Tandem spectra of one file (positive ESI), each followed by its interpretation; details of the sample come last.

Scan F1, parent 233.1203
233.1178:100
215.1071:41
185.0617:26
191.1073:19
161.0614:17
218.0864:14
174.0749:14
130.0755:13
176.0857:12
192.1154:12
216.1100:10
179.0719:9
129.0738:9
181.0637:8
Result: Tentatively Encecalin, COc1cc2c(cc1C(C)=O)C=CC(C)(C)O2 or a related isomer (C14H16O3, [M+H]+). Eluted at 340 s.

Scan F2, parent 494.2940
184.0735:100 <C5H15NO4P+>
104.1072:34 <C5H14NO+>
124.9999:33 <C2H6O4P+>
86.0971:25 <C5H12N+>
476.2740:12 <C23H43NO7P+>
185.0743:7
254.1158:6
Result: Ion C23H45NO8P+, likely [M+H]+ of C23H44NO8P; structure open. Class: Glycerophospholipids. Eluted at 143 s.

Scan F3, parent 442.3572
361.2729:100 <C23H37O3+>
393.3023:23 <C24H41O4+>
165.0906:16 <C10H13O2+>
362.2783:13
135.0798:13 <C9H11O+>
177.1291:8 <C12H17O+>
394.3009:7
209.1553:7 <C13H21O2+>
121.1002:4 <C9H13+>
Result: Ion C25H48NO5+, likely [M+NH4]+ of C25H44O5; structure open. Eluted at 293 s.

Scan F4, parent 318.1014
288.0513:100 <C14H10NO6+>
303.0750:72
318.0984:71 <C16H16NO6+ (precursor)>
260.0559:22 <C13H10NO5+>
242.0463:15 <C13H8NO4+>
289.0554:14
245.0332:13
230.0457:9 <C12H8NO4+>
214.0501:8 <C12H8NO3+>
270.0407:7 <C14H8NO5+>
286.0365:7
304.0767:6
258.0421:5 <C13H8NO5+>
Result: Tentatively buxifoliadine-H, COc1c(O)ccc2c(=O)c3c(O)cc(O)c(OC)c3n(C)c12 or a related isomer (C16H15NO6, [M+H]+). Eluted at 165 s.
Structure candidates for C16H15NO6 [M+H]+, most likely first: buxifoliadine-H, COc1c(O)ccc2c(=O)c3c(O)cc(O)c(OC)c3n(C)c12 (0.16); other (0.84)

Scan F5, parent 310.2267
85.0294:100 <C4H5O2+>
145.0504:44 <C6H9O4+>
97.0300:35 <C5H5O2+>
127.0424:19
81.0314:11
109.0300:10 <C6H5O2+>
105.0690:6 <C8H9+>
73.0303:5
99.0459:5 <C5H7O2+>
146.0548:4
Result: Tentatively Octyl beta-D-glucopyranoside, CCCCCCCCOC1OC(CO)C(O)C(O)C1O or a related isomer (C14H28O6, [M+NH4]+). Eluted at 163 s.

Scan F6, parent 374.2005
356.1828:100 <C21H26NO4+>
328.1945:29 <C20H26NO3+>
240.1391:22 <C16H18NO+>
268.1705:21 <C18H22NO+>
314.1759:20 <C19H24NO3+>
253.1442:19 <C14H21O4+>
296.1628:17 <C19H22NO2+>
202.0877:16 <C12H12NO2+>
300.1572:14 <C18H22NO3+>
216.1027:12 <C13H14NO2+>
196.1149:11
213.1261:11 <C15H17O+>
269.1697:10
183.1055:10
Result: Ion C21H28NO5+, likely [M+H]+ of C21H27NO5; structure open. A better scan would help confirm this. Eluted at 185 s.

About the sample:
MS platform: Maxis II HD Bruker q-TOF
Material: octanedioic acid
Run type: standard
Data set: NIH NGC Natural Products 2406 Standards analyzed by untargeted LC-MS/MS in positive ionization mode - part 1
Tags: Natural Products, NIH, Standards, Spectral libraries, Pure compounds
Accession: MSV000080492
